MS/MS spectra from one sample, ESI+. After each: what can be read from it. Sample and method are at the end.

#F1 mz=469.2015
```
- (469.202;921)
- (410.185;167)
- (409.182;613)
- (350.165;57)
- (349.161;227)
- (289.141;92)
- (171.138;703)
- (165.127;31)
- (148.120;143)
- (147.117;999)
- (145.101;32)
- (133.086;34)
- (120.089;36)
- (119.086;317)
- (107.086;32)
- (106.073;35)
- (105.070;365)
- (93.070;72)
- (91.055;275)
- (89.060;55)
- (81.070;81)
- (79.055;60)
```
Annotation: C21H34NaO10+; most likely C21H34O10 as [M+Na]+. No structure assigned. Another ion of the same compound would help confirm this. Confidence 0.78. RT 271 s.
Peaks: m/z 79.055 C6H7+; m/z 81.070 C6H9+; m/z 89.060 C4H9O2+; m/z 91.055 C7H7+; m/z 93.070 C7H9+; m/z 105.070 C8H9+; m/z 119.086 C9H11+; m/z 147.117 C11H15+; m/z 171.138 C10H19O2+; m/z 289.141 C15H22NaO4+ (loss of C6H12O6); m/z 349.161 C17H26NaO6+ (loss of C4H8O4); m/z 409.182 C19H30NaO8+ (loss of C2H4O2); m/z 469.202 precursor

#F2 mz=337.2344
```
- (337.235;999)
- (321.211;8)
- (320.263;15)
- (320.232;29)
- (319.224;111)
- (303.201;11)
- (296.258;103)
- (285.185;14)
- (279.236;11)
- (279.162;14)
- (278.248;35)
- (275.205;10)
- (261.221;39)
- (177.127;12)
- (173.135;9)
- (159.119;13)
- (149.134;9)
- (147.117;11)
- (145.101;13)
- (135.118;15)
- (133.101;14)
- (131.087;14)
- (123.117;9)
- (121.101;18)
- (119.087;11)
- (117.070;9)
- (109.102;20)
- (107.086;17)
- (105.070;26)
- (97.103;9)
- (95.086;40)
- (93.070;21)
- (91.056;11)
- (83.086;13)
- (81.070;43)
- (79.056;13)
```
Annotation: Tentatively the lipid FA 18:1;O2 (C18H34O4, [M+Na]+). Confidence 0.50. RT 271 s.
Peaks: m/z 81.070 C6H9+; m/z 83.086 C6H11+; m/z 93.070 C7H9+; m/z 95.086 C7H11+; m/z 105.070 C8H9+; m/z 107.086 C8H11+; m/z 109.102 C8H13+; m/z 117.070 C9H9+; m/z 121.101 C9H13+; m/z 123.117 C9H15+; m/z 145.101 C11H13+ (loss of C7H21NaO4); m/z 147.117 C11H15+ (loss of C7H19NaO4); m/z 177.127 C12H17O+ (loss of C6H17NaO3); m/z 319.224 C18H32NaO3+ (loss of H2O); m/z 337.235 precursor

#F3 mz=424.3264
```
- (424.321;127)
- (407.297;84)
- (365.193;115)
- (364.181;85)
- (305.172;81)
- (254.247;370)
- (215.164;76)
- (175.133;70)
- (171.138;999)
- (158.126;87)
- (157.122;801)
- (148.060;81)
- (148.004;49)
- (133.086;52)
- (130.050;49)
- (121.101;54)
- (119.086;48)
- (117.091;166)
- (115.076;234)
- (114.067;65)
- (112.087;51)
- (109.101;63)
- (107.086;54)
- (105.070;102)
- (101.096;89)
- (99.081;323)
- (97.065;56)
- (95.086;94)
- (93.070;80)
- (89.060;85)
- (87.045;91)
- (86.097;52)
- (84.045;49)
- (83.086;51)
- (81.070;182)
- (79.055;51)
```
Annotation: C21H46NO7+; most likely C21H42O7 as [M+NH4]+. No structure assigned. Confidence 0.76. RT 271 s.
Peaks: m/z 79.055 C6H7+; m/z 81.070 C6H9+; m/z 83.086 C6H11+; m/z 87.045 C4H7O2+; m/z 89.060 C4H9O2+; m/z 93.070 C7H9+; m/z 95.086 C7H11+; m/z 97.065 C6H9O+; m/z 99.081 C6H11O+; m/z 101.096 C6H13O+; m/z 105.070 C8H9+; m/z 107.086 C8H11+; m/z 109.101 C8H13+; m/z 115.076 C6H11O2+; m/z 117.091 C6H13O2+; m/z 119.086 C9H11+; m/z 121.101 C9H13+; m/z 157.122 C9H17O2+; m/z 171.138 C10H19O2+; m/z 175.133 C9H19O3+; m/z 215.164 C12H23O3+

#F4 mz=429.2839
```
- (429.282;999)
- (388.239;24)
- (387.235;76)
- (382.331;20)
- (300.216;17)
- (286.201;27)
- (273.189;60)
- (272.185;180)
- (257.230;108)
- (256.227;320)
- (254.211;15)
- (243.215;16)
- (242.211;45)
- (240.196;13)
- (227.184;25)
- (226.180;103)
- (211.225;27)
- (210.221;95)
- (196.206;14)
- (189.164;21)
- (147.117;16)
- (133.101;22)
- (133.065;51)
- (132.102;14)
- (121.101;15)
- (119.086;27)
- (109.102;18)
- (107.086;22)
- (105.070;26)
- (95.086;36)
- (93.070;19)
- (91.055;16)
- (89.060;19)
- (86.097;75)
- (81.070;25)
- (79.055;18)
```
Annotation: By mass alone: 147.117 C11H15+, 119.086 C9H11+, 109.102 C8H13+, 107.086 C8H11+, 105.070 C8H9+, 95.086 C7H11+, 93.070 C7H9+, 91.055 C7H7+, 89.060 C4H9O2+, 86.097 C5H12N+, 81.070 C6H9+, 79.055 C6H7+. RT 272 s.

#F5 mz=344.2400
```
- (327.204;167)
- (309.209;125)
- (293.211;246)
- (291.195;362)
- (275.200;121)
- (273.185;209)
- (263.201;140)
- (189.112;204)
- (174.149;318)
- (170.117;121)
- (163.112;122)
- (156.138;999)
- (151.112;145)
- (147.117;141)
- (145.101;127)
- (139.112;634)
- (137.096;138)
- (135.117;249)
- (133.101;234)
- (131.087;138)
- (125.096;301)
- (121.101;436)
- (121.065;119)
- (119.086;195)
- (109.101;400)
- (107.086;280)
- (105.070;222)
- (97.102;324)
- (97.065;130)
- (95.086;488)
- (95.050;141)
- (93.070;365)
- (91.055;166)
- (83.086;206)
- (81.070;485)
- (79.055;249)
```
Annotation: By mass alone: 147.117 C11H15+, 145.101 C11H13+, 135.117 C10H15+, 121.101 C9H13+, 119.086 C9H11+, 109.101 C8H13+, 107.086 C8H11+, 105.070 C8H9+, 97.102 C7H13+, 97.065 C6H9O+, 95.086 C7H11+, 95.050 C6H7O+, 93.070 C7H9+, 91.055 C7H7+, 83.086 C6H11+, 81.070 C6H9+, 79.055 C6H7+. RT 272 s.

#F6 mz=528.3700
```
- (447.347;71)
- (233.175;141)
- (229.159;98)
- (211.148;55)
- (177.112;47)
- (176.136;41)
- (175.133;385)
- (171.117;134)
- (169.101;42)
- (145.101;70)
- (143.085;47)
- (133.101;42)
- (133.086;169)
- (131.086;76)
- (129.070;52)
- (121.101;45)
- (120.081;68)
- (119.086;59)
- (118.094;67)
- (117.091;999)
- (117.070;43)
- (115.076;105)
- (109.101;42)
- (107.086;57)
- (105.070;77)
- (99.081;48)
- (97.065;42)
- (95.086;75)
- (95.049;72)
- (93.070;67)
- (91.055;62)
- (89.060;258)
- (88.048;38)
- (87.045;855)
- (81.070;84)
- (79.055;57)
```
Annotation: By mass alone: 171.117 C13H15+, 145.101 C11H13+, 131.086 C10H11+, 129.070 C10H9+, 120.081 C8H10N+, 119.086 C9H11+, 107.086 C8H11+, 105.070 C8H9+, 95.086 C7H11+, 95.049 C6H7O+, 93.070 C7H9+, 91.055 C7H7+, 89.060 C4H9O2+, 87.045 C4H7O2+, 81.070 C6H9+, 79.055 C6H7+. RT 272 s.

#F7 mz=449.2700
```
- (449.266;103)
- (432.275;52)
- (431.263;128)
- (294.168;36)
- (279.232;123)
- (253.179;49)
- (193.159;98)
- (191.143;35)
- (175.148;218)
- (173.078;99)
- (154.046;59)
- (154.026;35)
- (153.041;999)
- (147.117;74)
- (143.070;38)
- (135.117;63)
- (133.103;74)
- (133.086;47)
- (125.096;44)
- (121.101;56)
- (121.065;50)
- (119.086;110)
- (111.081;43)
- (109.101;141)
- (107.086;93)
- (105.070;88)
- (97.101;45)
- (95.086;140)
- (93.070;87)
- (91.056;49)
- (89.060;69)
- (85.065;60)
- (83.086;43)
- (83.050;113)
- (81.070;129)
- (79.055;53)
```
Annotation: By mass alone: 147.117 C11H15+, 135.117 C10H15+, 121.101 C9H13+, 119.086 C9H11+, 109.101 C8H13+, 107.086 C8H11+, 105.070 C8H9+, 95.086 C7H11+, 93.070 C7H9+, 89.060 C4H9O2+, 85.065 C5H9O+, 83.050 C5H7O+, 81.070 C6H9+, 79.055 C6H7+. RT 273 s.

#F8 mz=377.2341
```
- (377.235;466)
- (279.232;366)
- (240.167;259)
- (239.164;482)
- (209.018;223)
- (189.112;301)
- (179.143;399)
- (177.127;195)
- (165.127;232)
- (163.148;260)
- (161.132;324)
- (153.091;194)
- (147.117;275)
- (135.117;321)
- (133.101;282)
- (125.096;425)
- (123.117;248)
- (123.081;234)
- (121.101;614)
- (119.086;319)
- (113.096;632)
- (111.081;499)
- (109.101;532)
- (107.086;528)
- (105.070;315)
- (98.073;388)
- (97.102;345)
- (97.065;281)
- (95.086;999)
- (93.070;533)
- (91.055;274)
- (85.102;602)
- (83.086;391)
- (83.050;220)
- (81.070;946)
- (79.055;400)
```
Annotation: By mass alone: 163.148 C12H19+, 161.132 C12H17+, 147.117 C11H15+, 135.117 C10H15+, 123.117 C9H15+, 121.101 C9H13+, 119.086 C9H11+, 109.101 C8H13+, 107.086 C8H11+, 105.070 C8H9+, 97.102 C7H13+, 97.065 C6H9O+, 95.086 C7H11+, 93.070 C7H9+, 91.055 C7H7+, 85.102 C6H13+, 83.086 C6H11+, 83.050 C5H7O+, 81.070 C6H9+, 79.055 C6H7+. Candidate ion formulas, none certain: C19H37O5S+ 0.14. RT 274 s.

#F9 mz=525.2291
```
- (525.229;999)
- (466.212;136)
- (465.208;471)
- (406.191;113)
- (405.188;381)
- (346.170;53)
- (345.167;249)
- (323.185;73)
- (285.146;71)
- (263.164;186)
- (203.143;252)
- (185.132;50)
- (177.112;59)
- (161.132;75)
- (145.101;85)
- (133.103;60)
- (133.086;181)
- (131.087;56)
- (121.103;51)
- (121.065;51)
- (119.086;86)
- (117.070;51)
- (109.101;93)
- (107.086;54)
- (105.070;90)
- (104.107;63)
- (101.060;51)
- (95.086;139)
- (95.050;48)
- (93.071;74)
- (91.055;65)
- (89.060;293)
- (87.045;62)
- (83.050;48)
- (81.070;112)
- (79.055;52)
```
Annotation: C24H38NaO11+; most likely C24H38O11 as [M+Na]+. No structure assigned. Confidence 0.74. RT 274 s.
Peaks: m/z 79.055 C6H7+; m/z 81.070 C6H9+; m/z 83.050 C5H7O+; m/z 87.045 C4H7O2+; m/z 89.060 C4H9O2+; m/z 91.055 C7H7+; m/z 95.050 C6H7O+; m/z 95.086 C7H11+; m/z 101.060 C5H9O2+; m/z 105.070 C8H9+; m/z 107.086 C8H11+; m/z 109.101 C8H13+; m/z 117.070 C9H9+; m/z 119.086 C9H11+; m/z 121.065 C8H9O+; m/z 145.101 C11H13+; m/z 161.132 C12H17+; m/z 177.112 C8H17O4+; m/z 185.132 C14H17+; m/z 203.143 C14H19O+; m/z 263.164 C16H23O3+; m/z 285.146 C16H22NaO3+; m/z 345.167 C18H26NaO5+ (loss of C6H12O6); m/z 405.188 C20H30NaO7+ (loss of C4H8O4); m/z 465.208 C22H34NaO9+ (loss of C2H4O2); m/z 525.229 precursor

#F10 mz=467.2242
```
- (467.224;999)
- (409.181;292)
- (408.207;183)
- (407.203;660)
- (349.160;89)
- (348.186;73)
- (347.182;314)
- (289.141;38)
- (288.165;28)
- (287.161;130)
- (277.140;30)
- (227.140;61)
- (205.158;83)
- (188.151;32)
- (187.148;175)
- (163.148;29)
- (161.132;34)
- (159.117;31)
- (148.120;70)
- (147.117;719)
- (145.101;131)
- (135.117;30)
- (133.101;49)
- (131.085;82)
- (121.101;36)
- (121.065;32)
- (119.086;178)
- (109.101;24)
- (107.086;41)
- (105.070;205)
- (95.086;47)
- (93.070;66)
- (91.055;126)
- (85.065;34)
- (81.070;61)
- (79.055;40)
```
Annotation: C22H36NaO9+; most likely C22H36O9 as [M+Na]+. No structure assigned. Confidence 0.84. RT 275 s.
Peaks: m/z 79.055 C6H7+; m/z 81.070 C6H9+; m/z 85.065 C5H9O+; m/z 91.055 C7H7+; m/z 93.070 C7H9+; m/z 95.086 C7H11+; m/z 105.070 C8H9+; m/z 107.086 C8H11+; m/z 119.086 C9H11+; m/z 121.065 C8H9O+; m/z 121.101 C9H13+; m/z 131.085 C10H11+; m/z 135.117 C10H15+; m/z 145.101 C11H13+; m/z 147.117 C11H15+; m/z 159.117 C12H15+; m/z 161.132 C12H17+; m/z 163.148 C12H19+; m/z 187.148 C14H19+; m/z 205.158 C14H21O+; m/z 227.140 C14H20NaO+; m/z 277.140 C14H22NaO4+ (loss of C8H14O5); m/z 287.161 C16H24NaO3+ (loss of C6H12O6); m/z 289.141 C15H22NaO4+ (loss of C7H14O5); m/z 347.182 C18H28NaO5+ (loss of C4H8O4); m/z 407.203 C20H32NaO7+ (loss of C2H4O2); m/z 467.224 precursor

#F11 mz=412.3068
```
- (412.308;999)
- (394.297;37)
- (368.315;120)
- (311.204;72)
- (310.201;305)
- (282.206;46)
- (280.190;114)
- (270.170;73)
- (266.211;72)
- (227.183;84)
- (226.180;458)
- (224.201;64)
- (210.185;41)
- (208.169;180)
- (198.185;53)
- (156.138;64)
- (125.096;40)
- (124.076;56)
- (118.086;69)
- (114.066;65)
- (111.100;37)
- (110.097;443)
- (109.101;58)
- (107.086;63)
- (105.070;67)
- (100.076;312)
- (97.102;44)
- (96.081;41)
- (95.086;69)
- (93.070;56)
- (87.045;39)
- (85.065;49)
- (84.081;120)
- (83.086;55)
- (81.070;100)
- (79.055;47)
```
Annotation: Candidate ion formulas, none certain: C23H42NO5+ 0.84. If right, neutral C23H41NO5, [M+H]+. Assuming C23H42NO5+: fragment formulas: 394.297 C23H40NO4+, 368.315 C22H42NO3+, 310.201 C17H28NO4+, 282.206 C16H28NO3+, 280.190 C16H26NO3+, 270.170 C14H24NO4+, 266.211 C16H28NO2+, 226.180 C13H24NO2+, 224.201 C14H26NO+, 210.185 C13H24NO+, 208.169 C13H22NO+, 198.185 C12H24NO+, 156.138 C9H18NO+, 125.096 C8H13O+, 124.076 C7H10NO+, 118.086 C5H12NO2+, 110.097 C7H12N+, 109.101 C8H13+, 107.086 C8H11+, 105.070 C8H9+, 100.076 C5H10NO+, 97.102 C7H13+, 96.081 C6H10N+, 95.086 C7H11+, 93.070 C7H9+, 87.045 C4H7O2+, 85.065 C5H9O+, 84.081 C5H10N+, 83.086 C6H11+, 81.070 C6H9+, 79.055 C6H7+. RT 276 s.

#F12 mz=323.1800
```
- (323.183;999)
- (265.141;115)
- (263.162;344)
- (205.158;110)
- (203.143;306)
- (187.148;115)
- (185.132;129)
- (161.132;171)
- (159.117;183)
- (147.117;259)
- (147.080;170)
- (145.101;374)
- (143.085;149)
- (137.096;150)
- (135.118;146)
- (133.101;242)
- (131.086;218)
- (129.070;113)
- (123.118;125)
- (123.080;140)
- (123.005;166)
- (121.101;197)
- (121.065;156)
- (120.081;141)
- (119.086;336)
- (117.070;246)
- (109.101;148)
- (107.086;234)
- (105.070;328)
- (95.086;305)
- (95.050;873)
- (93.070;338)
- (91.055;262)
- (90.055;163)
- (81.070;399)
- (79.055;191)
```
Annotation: By mass alone: 161.132 C12H17+, 159.117 C12H15+, 147.117 C11H15+, 145.101 C11H13+, 143.085 C11H11+, 131.086 C10H11+, 129.070 C10H9+, 121.101 C9H13+, 120.081 C8H10N+, 119.086 C9H11+, 117.070 C9H9+, 109.101 C8H13+, 107.086 C8H11+, 105.070 C8H9+, 95.086 C7H11+, 95.050 C6H7O+, 93.070 C7H9+, 91.055 C7H7+, 90.055 C3H8NO2+, 81.070 C6H9+, 79.055 C6H7+. Candidate ion formulas, none certain: C13H27N2O7+ 0.14. RT 276 s.

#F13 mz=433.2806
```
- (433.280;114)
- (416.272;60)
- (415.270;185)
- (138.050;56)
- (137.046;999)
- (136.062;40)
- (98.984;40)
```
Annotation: Tentative composition C23H37N4O4+. Confidence 0.61. RT 276 s.
Peaks: m/z 137.046 C5H5N4O+; m/z 415.270 C23H35N4O3+ (loss of H2O); m/z 433.280 precursor

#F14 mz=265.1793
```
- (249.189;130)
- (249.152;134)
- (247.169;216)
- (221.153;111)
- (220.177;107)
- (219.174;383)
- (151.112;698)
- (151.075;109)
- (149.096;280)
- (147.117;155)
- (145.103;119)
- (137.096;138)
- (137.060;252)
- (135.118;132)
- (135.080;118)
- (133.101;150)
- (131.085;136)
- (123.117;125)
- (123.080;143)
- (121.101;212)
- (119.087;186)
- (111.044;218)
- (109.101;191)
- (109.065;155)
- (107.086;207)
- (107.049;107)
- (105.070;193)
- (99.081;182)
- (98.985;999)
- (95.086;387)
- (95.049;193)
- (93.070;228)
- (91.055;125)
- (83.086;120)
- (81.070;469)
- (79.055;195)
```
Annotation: Neutral losses: H2O to 247.169, CH2O2 to 219.174. By mass alone: 147.117 C11H15+, 131.085 C10H11+, 123.117 C9H15+, 121.101 C9H13+, 109.101 C8H13+, 107.086 C8H11+, 105.070 C8H9+, 99.081 C6H11O+, 95.086 C7H11+, 95.049 C6H7O+, 93.070 C7H9+, 91.055 C7H7+, 83.086 C6H11+, 81.070 C6H9+, 79.055 C6H7+. RT 276 s.

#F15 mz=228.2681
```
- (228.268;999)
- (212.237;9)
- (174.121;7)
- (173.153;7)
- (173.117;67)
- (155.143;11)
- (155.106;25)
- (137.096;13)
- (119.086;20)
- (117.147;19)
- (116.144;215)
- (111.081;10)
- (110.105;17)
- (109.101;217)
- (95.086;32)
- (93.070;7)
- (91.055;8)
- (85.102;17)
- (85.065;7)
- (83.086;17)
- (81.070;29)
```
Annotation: The ion is C15H34N+. RT 277 s.

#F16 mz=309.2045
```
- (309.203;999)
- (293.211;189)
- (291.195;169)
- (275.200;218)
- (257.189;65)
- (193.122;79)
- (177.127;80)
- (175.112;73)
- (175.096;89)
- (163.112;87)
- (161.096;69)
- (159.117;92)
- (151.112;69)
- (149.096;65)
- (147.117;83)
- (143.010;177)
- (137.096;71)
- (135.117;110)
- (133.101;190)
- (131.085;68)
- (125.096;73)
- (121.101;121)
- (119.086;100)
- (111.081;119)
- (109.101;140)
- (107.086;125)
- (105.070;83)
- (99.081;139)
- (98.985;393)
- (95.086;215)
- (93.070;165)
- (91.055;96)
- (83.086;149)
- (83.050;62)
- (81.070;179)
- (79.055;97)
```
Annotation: Neutral losses: H2O to 291.195. By mass alone: 159.117 C12H15+, 147.117 C11H15+, 135.117 C10H15+, 131.085 C10H11+, 121.101 C9H13+, 119.086 C9H11+, 109.101 C8H13+, 107.086 C8H11+, 105.070 C8H9+, 99.081 C6H11O+, 95.086 C7H11+, 93.070 C7H9+, 91.055 C7H7+, 83.086 C6H11+, 83.050 C5H7O+, 81.070 C6H9+, 79.055 C6H7+. RT 277 s.

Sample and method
Sample origin: Homo sapiens
MS platform: Q Exactive
Preparation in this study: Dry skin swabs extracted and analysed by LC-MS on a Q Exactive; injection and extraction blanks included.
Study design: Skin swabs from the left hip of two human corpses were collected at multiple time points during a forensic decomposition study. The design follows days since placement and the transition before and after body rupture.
Time: 16 days since placement
Material: skin swab, left hip (dry swab)
Clinical group: post rupture
Dataset: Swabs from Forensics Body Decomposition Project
